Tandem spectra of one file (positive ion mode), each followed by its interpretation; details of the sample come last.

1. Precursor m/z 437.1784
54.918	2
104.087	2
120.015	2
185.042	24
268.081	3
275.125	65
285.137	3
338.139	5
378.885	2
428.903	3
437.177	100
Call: Ion formula probably C20H30NaO9+. Confidence 0.84. Elutes at 3.7 min.
Peak assignments: 185.042 C6H10NaO5+ | 275.125 C14H20NaO4+ | 437.177 precursor

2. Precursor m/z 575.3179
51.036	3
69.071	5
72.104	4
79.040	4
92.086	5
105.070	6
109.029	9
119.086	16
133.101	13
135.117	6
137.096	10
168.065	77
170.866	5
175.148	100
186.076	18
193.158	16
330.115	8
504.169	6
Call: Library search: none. No confident formula. By mass alone: 135.117 C10H15+, 133.101 C10H13+, 119.086 C9H11+, 109.029 C6H5O2+, 105.070 C8H9+. Elutes at 4.6 min.

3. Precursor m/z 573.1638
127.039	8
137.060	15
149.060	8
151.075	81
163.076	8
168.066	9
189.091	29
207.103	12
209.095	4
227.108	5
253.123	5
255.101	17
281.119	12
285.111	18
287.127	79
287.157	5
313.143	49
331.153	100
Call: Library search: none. No confident formula. By mass alone: 168.066 C8H10NO3+, 127.039 C6H7O3+. Elutes at 4.8 min.

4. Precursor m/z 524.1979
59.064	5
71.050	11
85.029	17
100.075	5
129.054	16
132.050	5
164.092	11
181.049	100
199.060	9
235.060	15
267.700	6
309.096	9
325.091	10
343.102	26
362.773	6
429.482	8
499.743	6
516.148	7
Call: Likely formula C21H30O14 ([M+NH4]+, ion C21H34NO14+). Confidence 0.78. Elutes at 3.3 min.
Peak assignments: 71.050 C4H7O+ | 85.029 C4H5O2+ | 129.054 C6H9O3+ | 164.092 C6H14NO4+ | 181.049 C9H9O4+ | 199.060 C9H11O5+ | 235.060 C12H11O5+ | 343.102 C15H19O9+

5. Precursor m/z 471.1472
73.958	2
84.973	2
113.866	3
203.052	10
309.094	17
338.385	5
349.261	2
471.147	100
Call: Ion formula probably C19H28NaO12+. Confidence 0.79. Elutes at 2.7 min.
Peak assignments: 203.052 C6H12NaO6+ | 309.094 C13H18NaO7+ | 471.147 precursor
Chance of each structure for C19H28O12 [M+Na]+: COC(=O)C1=COC(OC2OC(CO)C(O)C(O)C2O)C2C1CCC2(O)COC(C)=O, p=0.14 | something else, p=0.86

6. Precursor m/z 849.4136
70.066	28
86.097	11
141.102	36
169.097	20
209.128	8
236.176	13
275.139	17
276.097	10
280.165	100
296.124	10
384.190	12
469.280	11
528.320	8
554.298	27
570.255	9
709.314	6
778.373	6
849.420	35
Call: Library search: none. No confident formula. By mass alone: 86.097 C5H12N+, 70.066 C4H8N+. Commonly read as 70.066 (proline immonium), though other structures fit. Elutes at 4.5 min.

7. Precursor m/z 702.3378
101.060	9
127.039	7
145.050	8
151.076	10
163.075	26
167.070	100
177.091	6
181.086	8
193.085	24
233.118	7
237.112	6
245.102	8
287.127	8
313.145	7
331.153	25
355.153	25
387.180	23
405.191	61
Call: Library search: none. No confident formula. By mass alone: 151.076 C9H11O2+, 127.039 C6H7O3+, 101.060 C5H9O2+. Elutes at 4.6 min.

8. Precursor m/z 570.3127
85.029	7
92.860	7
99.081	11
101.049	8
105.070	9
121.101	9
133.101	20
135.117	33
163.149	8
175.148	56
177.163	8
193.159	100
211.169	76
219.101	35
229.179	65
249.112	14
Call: Likely formula C25H44O13 ([M+NH4]+, ion C25H48NO13+). Confidence 0.72. Elutes at 3.8 min.
Peak assignments: 85.029 C4H5O2+ | 99.081 C6H11O+ | 105.070 C8H9+ | 121.101 C9H13+ | 133.101 C10H13+ | 135.117 C10H15+ | 163.149 C12H19+ | 175.148 C13H19+ | 193.159 C13H21O+ | 211.169 C13H23O2+ | 219.101 C13H15O3+ | 229.179 C13H25O3+ | 249.112 C14H17O4+

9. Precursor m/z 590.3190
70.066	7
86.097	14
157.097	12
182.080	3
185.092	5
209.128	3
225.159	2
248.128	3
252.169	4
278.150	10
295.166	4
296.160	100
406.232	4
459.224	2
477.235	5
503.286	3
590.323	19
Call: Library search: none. No confident formula. By mass alone: 86.097 C5H12N+, 70.066 C4H8N+. Elutes at 4.2 min.

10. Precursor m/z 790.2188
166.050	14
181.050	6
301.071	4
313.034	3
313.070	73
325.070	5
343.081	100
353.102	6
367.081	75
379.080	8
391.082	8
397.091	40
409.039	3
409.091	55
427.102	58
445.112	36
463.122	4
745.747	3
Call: Likely formula C36H39NO19 ([M+H]+, ion C36H40NO19+). Likely class: Flavonoids. Confidence 0.72. Elutes at 4.4 min.
Peak assignments: 166.050 C8H8NO3+ | 181.050 C9H9O4+ | 301.071 C16H13O6+ | 313.070 C17H13O6+ | 325.070 C18H13O6+ | 343.081 C18H15O7+ | 353.102 C20H17O6+ | 367.081 C20H15O7+ | 379.080 C21H15O7+ | 391.082 C22H15O7+ | 397.091 C21H17O8+ | 409.091 C22H17O8+ | 427.102 C22H19O9+ | 445.112 C22H21O10+ | 463.122 C22H23O11+

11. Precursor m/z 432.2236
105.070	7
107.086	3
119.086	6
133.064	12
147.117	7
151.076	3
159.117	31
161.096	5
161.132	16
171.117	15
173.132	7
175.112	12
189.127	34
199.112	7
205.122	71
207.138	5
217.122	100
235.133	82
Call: Ion formula probably C20H34NO9+. Confidence 0.73. Elutes at 4.6 min.
Peak assignments: 105.070 C8H9+ | 119.086 C9H11+ | 133.064 C9H9O+ | 147.117 C11H15+ | 159.117 C12H15+ | 161.096 C11H13O+ | 161.132 C12H17+ | 171.117 C13H15+ | 173.132 C13H17+ | 175.112 C12H15O+ | 189.127 C13H17O+ | 199.112 C14H15O+ | 205.122 C13H17O2+ | 207.138 C13H19O2+ | 217.122 C14H17O2+ | 235.133 C14H19O3+

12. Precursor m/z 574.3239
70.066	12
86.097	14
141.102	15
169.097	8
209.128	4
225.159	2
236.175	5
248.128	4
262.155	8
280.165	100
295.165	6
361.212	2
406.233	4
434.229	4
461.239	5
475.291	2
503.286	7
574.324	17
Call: Likely formula C29H43N5O7 ([M+H]+, ion C29H44N5O7+). Likely class: Polypeptides. Confidence 0.87. Elutes at 4.2 min.
Peak assignments: 70.066 C4H8N+ | 86.097 C5H12N+ | 141.102 C7H13N2O+ | 169.097 C8H13N2O2+ | 236.175 C13H22N3O+ | 248.128 C14H18NO3+ | 262.155 C14H20N3O2+ | 280.165 C14H22N3O3+ | 295.165 C15H23N2O4+ | 434.229 C22H32N3O6+ | 461.239 C23H33N4O6+ | 503.286 C26H39N4O6+ (C3H5NO lost) | 574.324 precursor

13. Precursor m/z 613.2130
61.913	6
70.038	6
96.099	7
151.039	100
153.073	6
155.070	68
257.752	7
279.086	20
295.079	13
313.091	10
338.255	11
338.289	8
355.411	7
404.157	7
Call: Ion formula probably C28H37O15+. Confidence 0.89. Elutes at 4.4 min.
Peak assignments: 151.039 C8H7O3+ | 155.070 C8H11O3+ | 279.086 C14H15O6+ | 313.091 C14H17O8+

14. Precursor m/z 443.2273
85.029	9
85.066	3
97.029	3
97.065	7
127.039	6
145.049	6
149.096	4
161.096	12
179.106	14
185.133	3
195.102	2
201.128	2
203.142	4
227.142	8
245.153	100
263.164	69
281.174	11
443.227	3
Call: Likely formula C22H34O9 ([M+H]+, ion C22H35O9+). Confidence 0.82. Elutes at 4.5 min.
Peak assignments: 85.029 C4H5O2+ | 97.065 C6H9O+ | 127.039 C6H7O3+ | 145.049 C6H9O4+ | 149.096 C10H13O+ | 161.096 C11H13O+ | 179.106 C11H15O2+ | 227.142 C16H19O+ | 245.153 C16H21O2+ | 263.164 C16H23O3+ | 281.174 C16H25O4+ | 443.227 precursor
Chance of each structure for C22H34O9 [M+H]+: CC1CCCC=CC2CC(OC3OC(CO)C(O)C(O)C3O)CC2C(O)C=CC(=O)O1, p=0.38 | something else, p=0.62

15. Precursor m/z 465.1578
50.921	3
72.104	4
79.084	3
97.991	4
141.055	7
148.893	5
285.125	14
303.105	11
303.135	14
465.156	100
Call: Composition C17H30NaO13+; not identified further. Another ion of the same compound would help confirm this. Elutes at 2.0 min.

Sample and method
Organism: Haworthiopsis reinwardtii
Mass spectrometer: Orbitrap Fusion
Run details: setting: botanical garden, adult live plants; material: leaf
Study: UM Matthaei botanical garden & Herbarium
